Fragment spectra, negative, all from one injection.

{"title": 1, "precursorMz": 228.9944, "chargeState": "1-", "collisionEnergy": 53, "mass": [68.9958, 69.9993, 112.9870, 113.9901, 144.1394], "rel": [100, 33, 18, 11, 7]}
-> Ion formula C4H3F6O4-; adduct and structure open. Class: Organooxygen compounds. This scan alone may not settle the call. (p = 0.97). tR 3.2 min.
Peaks: 68.9958: CF3- loss of C3H3F3O4

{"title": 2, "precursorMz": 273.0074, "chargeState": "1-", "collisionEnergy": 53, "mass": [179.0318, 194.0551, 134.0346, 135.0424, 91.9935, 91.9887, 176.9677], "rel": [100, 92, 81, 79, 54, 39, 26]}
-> Likely formula C10H10O7S ([M-H]-, ion C10H9O7S-). Much of the strong signal is not assigned to this ion. tR 2.7 min.

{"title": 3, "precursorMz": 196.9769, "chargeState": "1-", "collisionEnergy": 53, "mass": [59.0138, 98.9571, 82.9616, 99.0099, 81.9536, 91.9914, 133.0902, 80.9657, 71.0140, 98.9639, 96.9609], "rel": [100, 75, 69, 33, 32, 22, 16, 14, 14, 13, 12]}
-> Small ions: 71.0140 C3H3O2-, 59.0138 C2H3O2-. No confident formula. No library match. tR 3.3 min.

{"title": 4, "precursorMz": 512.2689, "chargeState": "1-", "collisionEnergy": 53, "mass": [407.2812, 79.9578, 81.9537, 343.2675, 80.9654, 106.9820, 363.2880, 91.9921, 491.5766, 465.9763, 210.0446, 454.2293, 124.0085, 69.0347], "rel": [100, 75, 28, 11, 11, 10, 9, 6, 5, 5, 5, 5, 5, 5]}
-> Ion formula probably C26H42NO7S-. Class: Steroids and steroid derivatives. (p = 0.60). tR 4.4 min.
Chance of each structure for C26H43NO7S [M-H]-: CC(CCC(=O)O)C1CCC2C3C(O)CC4CC(OC(=O)NS(C)=O)CCC4(C)C3CC(O)C12C (in silico): 13%; something else: 87%
Peaks: 69.0347: C4H5O-; 80.9654: HO3S-; 124.0085: C2H6NO3S-; 210.0446: C6H12NO5S-; 343.2675: C20H39O2S- loss of C6H3NO5; 407.2812: C24H39O5- loss of C2H3NO2S

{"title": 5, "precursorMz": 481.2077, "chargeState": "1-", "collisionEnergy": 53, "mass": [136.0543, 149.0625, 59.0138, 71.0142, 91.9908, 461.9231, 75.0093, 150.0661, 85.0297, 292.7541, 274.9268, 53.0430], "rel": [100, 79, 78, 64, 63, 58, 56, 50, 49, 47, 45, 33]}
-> Ion formula probably C24H33O10-. This scan alone may not settle the call. tR 2.9 min.

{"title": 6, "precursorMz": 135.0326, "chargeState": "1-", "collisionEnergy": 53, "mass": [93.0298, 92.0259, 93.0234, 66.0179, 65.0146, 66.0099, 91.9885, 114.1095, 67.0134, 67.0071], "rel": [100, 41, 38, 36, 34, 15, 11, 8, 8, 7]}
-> Ion formula probably C5H3N4O-. Much of the strong signal is not assigned to this ion. tR 4.5 min.

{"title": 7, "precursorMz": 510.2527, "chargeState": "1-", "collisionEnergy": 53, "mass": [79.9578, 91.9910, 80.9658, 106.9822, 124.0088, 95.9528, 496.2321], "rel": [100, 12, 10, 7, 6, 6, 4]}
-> Ion formula probably C26H40NO7S-. Class: Steroids and steroid derivatives. (p = 0.68). tR 2.6 min.
Peaks: 80.9658: HO3S-

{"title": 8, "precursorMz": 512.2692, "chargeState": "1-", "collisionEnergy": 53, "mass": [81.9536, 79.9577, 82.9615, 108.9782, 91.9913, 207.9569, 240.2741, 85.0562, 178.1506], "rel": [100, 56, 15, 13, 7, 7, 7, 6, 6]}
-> Likely formula C26H43NO7S ([M-H]-, ion C26H42NO7S-). Much of the strong signal is not assigned to this ion. tR 3.1 min.

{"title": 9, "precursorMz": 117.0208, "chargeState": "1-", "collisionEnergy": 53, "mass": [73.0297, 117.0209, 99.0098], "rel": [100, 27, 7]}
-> Ion formula probably C5HN4-. Another ion of the same compound would help confirm this. tR 2.2 min.

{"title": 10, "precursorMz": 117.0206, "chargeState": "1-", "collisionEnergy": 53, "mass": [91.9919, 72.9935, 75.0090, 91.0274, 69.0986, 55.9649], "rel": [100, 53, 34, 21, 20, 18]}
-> Losses from the precursor: C2H2O to 75.0090. Small ions: 75.0090 C2H3O3-, 72.9935 C2HO3-. No confident formula. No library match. tR 3.3 min.

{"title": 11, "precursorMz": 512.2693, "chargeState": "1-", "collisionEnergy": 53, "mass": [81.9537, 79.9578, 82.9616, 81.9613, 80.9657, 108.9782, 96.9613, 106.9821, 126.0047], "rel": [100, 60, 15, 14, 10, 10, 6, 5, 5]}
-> Likely formula C26H43NO7S ([M-H]-, ion C26H42NO7S-). Much of the strong signal is not assigned to this ion. tR 3.3 min.

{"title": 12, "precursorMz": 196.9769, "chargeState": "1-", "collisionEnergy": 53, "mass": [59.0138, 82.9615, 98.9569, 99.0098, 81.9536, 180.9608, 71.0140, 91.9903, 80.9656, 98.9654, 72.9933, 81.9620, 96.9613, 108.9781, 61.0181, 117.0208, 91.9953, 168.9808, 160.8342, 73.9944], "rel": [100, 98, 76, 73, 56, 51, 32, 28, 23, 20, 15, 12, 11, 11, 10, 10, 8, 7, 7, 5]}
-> Small ions: 72.9933 C2HO3-, 71.0140 C3H3O2-, 59.0138 C2H3O2-. No confident formula. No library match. tR 2.4 min.

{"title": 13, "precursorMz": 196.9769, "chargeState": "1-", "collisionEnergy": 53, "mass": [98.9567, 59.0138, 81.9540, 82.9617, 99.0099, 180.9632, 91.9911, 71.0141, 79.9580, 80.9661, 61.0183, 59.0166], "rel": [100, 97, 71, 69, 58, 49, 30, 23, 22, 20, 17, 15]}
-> Small ions: 71.0141 C3H3O2-, 59.0138 C2H3O2-. No confident formula. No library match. tR 2.4 min.

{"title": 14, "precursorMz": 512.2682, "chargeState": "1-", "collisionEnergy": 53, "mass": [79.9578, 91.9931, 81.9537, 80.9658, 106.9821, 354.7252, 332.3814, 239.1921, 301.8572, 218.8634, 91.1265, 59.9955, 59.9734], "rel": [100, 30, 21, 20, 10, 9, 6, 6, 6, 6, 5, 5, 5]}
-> Likely formula C26H43NO7S ([M-H]-, ion C26H42NO7S-). Class: Steroids and steroid derivatives. (p = 0.87). tR 3.7 min.
Chance of each structure for C26H43NO7S [M-H]-: CC(C=CC(=O)NCCS(=O)(=O)O)C1CCC2C3C(O)C(O)C4CC(O)CCC4(C)C3CCC12C: 15%; CC(CCC(=O)NCCS(=O)(=O)O)C1CCC2C3C(O)C=C4CC(O)CCC4(C)C3CC(O)C12C (in silico): 3%; something else: 82%
Peaks: 80.9658: HO3S-

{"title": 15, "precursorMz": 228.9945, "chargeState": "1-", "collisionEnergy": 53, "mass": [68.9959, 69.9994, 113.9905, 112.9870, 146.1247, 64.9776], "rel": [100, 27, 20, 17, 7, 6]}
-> Ion formula C4H3F6O4-; adduct and structure open. Class: Organooxygen compounds. This scan alone may not settle the call. (p = 0.97). tR 4.0 min.
Peaks: 68.9959: CF3- loss of C3H3F3O4

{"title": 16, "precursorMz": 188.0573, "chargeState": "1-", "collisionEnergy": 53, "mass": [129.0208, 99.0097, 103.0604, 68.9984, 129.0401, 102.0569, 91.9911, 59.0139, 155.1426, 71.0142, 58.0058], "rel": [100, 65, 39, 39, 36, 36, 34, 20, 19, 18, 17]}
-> Losses from the precursor: C3H2O3 to 102.0569, C5H7NO3 to 59.0139. Small ions: 71.0142 C3H3O2-, 59.0139 C2H3O2-. No confident formula. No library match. tR 3.4 min.

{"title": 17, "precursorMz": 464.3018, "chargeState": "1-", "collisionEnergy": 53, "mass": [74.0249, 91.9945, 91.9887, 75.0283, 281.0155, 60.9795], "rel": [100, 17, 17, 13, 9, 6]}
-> [M-H]- of C26H43NO6; probably glycocholic acid, CC(CCC(=O)NCC(=O)O)C1CCC2C3C(O)CC4CC(O)CCC4(C)C3CC(O)C12C or a near isomer. Class: Steroids and steroid derivatives. This scan alone may not settle the call. (p = 0.78). tR 2.7 min.
Chance of each structure for C26H43NO6 [M-H]-: glycohyocholic acid, CC(CCC(=O)NCC(=O)O)C1CCC2C3C(O)C(O)C4CC(O)CCC4(C)C3CCC12C: 11%; glycocholic acid, CC(CCC(=O)NCC(=O)O)C1CCC2C3C(O)CC4CC(O)CCC4(C)C3CC(O)C12C: 6%; CC(CCC(=O)NCC(=O)O)C1CCC2C3CC(O)C4CC(O)CCC4(C)C3CC(O)C12C: 5%; CC(CCC(=O)NCC(=O)O)C1CCC2C3(O)CCC4CC(O)CCC4(C)C3CC(O)C12C: 5%; something else: 73%
Peaks: 74.0249: C2H4NO2-

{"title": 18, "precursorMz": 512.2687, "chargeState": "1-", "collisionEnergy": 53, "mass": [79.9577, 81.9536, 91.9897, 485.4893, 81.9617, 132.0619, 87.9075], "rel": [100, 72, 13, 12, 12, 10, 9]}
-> Likely formula C26H43NO7S ([M-H]-, ion C26H42NO7S-). Class: Steroids and steroid derivatives. This scan alone may not settle the call. (p = 0.85). tR 4.1 min.
Chance of each structure for C26H43NO7S [M-H]-: CC(C=CC(=O)NCCS(=O)(=O)O)C1CCC2C3C(O)C(O)C4CC(O)CCC4(C)C3CCC12C: 12%; CC(CCC(=O)NCCS(=O)(=O)O)C1CCC2C3C(O)C=C4CC(O)CCC4(C)C3CC(O)C12C (in silico): 3%; something else: 85%

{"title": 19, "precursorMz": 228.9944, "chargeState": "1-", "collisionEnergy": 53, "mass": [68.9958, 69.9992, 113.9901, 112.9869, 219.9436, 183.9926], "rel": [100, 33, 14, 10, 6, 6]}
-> Ion formula C4H3F6O4-; adduct and structure open. Class: Organooxygen compounds. This scan alone may not settle the call. (p = 0.97). tR 4.3 min.
Peaks: 68.9958: CF3- loss of C3H3F3O4

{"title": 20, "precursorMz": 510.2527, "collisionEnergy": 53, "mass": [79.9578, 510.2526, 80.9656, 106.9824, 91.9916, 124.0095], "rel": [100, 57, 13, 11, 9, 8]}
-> Ion formula probably C26H40NO7S-. Class: Steroids and steroid derivatives. (p = 0.68). tR 2.5 min.
Peaks: 80.9656: HO3S-; 510.2526: precursor

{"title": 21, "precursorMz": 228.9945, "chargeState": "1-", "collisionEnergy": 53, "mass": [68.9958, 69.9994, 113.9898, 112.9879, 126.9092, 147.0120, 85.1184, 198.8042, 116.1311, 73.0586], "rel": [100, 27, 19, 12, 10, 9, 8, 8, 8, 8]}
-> Ion formula C4H3F6O4-; adduct and structure open. Class: Organooxygen compounds. This scan alone may not settle the call. (p = 0.97). tR 2.2 min.
Peaks: 68.9958: CF3- loss of C3H3F3O4

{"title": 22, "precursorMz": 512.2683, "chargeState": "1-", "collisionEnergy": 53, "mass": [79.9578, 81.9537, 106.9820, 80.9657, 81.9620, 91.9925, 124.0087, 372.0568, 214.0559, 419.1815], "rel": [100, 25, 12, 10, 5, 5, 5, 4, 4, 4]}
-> Likely formula C26H43NO7S ([M-H]-, ion C26H42NO7S-). Class: Steroids and steroid derivatives. (p = 0.90). tR 3.5 min.
Chance of each structure for C26H43NO7S [M-H]-: CC(C=CC(=O)NCCS(=O)(=O)O)C1CCC2C3C(O)C(O)C4CC(O)CCC4(C)C3CCC12C: 15%; CC(CCC(=O)NCCS(=O)(=O)O)C1CCC2C3C(O)C=C4CC(O)CCC4(C)C3CC(O)C12C (in silico): 3%; something else: 82%
Peaks: 80.9657: HO3S-

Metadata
MS platform: Thermo Q Exactive Orbitrap
Preparation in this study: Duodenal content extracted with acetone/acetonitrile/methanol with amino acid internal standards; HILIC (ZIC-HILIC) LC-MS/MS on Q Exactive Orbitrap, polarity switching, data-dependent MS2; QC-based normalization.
Sample: run type: pooled QC; chromatography: HILIC; Merck SeQuant ZIC-HILIC (150 x 2.1 mm, 5 µm); material: Duodenum
Project: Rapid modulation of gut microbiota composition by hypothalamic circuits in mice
